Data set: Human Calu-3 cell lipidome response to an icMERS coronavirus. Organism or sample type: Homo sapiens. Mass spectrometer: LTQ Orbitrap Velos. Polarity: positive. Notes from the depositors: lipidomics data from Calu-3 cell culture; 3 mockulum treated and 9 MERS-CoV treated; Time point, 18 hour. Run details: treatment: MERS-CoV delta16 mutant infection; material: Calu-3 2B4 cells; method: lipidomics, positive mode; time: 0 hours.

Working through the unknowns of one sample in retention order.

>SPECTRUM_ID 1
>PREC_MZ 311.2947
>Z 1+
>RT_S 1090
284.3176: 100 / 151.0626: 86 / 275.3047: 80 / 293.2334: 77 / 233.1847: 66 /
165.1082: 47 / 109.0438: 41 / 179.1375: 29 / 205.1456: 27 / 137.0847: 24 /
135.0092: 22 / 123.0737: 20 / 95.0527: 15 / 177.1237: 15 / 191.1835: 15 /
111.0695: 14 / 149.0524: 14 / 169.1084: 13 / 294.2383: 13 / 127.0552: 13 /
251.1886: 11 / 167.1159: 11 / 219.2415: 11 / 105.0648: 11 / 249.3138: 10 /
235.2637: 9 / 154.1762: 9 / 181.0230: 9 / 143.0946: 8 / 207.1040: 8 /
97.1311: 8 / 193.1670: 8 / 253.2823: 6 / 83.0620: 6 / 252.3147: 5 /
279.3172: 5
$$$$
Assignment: Composition C20H39O2+; not identified further. This scan alone may not settle the call. Some main peaks are unassigned, so the spectrum may be mixed.

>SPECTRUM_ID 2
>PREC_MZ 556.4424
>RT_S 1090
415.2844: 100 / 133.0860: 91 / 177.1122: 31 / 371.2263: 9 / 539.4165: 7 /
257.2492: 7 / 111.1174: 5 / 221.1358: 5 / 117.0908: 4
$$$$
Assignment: Composition C28H62NO9+; not identified further. Likely class: Organooxygen compounds. (p = 1.00).
Annotated peaks: 111.1174 C8H15+; 117.0908 C6H13O2+; 133.0860 C6H13O3+; 177.1122 C8H17O4+; 371.2263 C16H35O9+; 539.4165 C28H59O9+ loss of NH3

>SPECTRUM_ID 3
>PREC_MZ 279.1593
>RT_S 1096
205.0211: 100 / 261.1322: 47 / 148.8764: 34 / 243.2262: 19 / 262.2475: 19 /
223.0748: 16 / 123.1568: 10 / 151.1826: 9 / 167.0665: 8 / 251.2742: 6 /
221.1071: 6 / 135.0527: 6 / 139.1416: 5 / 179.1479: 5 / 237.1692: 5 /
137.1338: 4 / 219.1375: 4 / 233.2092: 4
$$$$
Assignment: Composition C16H23O4+; not identified further. This scan alone may not settle the call. Some main peaks are unassigned, so the spectrum may be mixed.

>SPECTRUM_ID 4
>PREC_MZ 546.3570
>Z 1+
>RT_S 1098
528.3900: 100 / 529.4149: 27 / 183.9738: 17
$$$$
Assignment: Composition C28H53NO7P+; not identified further. This scan alone may not settle the call. Some main peaks are unassigned, so the spectrum may be mixed.

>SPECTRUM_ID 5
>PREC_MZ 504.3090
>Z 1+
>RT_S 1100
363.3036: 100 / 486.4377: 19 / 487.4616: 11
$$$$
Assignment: Composition C25H47NO7P+; not identified further. This scan alone may not settle the call. (p = 0.98).
Annotated peaks: 363.3036 C20H44O3P+

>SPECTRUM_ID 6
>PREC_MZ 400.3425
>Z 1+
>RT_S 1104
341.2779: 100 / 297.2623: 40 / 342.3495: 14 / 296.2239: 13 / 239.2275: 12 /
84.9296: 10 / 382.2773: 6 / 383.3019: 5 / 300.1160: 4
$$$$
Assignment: Ion formula probably C23H46NO4+.

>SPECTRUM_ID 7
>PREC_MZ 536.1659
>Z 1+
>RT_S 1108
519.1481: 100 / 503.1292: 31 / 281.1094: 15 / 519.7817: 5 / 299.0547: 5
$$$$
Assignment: Reads as siloxane background ion. This scan alone may not settle the call. (p = 0.93)

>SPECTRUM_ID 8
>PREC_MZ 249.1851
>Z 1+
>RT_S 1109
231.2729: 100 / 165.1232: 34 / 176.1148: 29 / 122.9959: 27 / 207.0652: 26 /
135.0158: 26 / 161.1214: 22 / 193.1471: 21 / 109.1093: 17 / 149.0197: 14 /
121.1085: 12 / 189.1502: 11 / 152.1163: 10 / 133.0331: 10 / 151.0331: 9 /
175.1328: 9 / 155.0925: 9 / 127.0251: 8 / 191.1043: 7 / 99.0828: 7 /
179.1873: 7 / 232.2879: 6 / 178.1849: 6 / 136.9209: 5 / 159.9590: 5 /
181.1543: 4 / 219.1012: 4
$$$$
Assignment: Composition C16H25O2+; not identified further. This scan alone may not settle the call. Some main peaks are unassigned, so the spectrum may be mixed.

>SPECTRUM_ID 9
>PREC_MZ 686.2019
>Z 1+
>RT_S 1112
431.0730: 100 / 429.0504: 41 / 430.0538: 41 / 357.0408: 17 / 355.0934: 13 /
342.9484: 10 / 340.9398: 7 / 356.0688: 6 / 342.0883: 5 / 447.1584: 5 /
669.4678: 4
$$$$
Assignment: Reads as siloxane background ion. This scan alone may not settle the call. (p = 0.93)

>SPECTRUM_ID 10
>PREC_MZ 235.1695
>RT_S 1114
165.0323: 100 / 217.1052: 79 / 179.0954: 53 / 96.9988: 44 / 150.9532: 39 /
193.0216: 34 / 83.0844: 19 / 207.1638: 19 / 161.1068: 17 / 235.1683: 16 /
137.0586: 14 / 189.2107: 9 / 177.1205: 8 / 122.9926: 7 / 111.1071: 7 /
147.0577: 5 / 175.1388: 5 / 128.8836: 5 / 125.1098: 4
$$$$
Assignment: Composition C15H23O2+; not identified further. This scan alone may not settle the call. Some main peaks are unassigned, so the spectrum may be mixed.

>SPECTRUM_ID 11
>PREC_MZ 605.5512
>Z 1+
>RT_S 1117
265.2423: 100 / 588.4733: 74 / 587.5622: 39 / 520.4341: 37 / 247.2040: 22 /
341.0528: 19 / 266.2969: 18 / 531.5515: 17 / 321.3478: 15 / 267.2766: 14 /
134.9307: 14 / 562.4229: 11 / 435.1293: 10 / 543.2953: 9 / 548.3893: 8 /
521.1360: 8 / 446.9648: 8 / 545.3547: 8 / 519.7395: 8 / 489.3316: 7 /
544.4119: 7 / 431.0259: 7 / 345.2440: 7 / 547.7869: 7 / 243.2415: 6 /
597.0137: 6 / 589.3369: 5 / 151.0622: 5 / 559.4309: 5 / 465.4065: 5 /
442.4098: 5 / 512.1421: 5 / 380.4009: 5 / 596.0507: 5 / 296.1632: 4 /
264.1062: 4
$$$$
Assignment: Ion formula probably C39H73O4+. This scan alone may not settle the call.

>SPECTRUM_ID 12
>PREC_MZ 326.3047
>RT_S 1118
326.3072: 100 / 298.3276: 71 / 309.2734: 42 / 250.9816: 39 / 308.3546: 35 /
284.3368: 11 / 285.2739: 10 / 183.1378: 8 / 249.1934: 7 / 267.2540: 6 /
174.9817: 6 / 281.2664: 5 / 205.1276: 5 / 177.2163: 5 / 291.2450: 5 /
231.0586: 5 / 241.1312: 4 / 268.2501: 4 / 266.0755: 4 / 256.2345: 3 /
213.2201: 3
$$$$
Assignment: Ion formula probably C20H40NO2+.

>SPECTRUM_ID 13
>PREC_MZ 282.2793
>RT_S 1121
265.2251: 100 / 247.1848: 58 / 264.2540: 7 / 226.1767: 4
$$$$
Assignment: Ion formula probably C18H36NO+. Some main peaks are unassigned, so the spectrum may be mixed.

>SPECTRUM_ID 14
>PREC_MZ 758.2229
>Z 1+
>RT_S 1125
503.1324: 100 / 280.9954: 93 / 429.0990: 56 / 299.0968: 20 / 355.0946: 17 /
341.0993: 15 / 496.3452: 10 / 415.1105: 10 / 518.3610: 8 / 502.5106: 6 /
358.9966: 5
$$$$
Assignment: Reads as siloxane background ion. This scan alone may not settle the call. (p = 0.93)

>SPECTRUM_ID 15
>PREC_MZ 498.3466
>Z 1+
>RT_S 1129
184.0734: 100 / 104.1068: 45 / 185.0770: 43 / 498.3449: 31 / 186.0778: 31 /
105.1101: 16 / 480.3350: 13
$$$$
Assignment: Ion formula probably C24H51NO7P+. What was isolated is the M+2 isotope of that ion. (p = 0.89)

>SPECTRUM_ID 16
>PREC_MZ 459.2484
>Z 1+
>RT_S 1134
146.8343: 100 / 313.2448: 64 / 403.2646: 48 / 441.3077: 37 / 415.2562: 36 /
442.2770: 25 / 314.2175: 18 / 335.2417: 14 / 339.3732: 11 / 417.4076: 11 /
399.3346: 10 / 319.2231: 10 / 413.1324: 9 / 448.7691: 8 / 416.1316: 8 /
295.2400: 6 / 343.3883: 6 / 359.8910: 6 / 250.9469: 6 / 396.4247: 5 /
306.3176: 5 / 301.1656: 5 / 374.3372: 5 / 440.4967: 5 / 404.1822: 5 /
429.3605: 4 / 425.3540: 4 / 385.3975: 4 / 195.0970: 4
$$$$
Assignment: Ion formula probably C21H41NaO7P+. This scan alone may not settle the call.
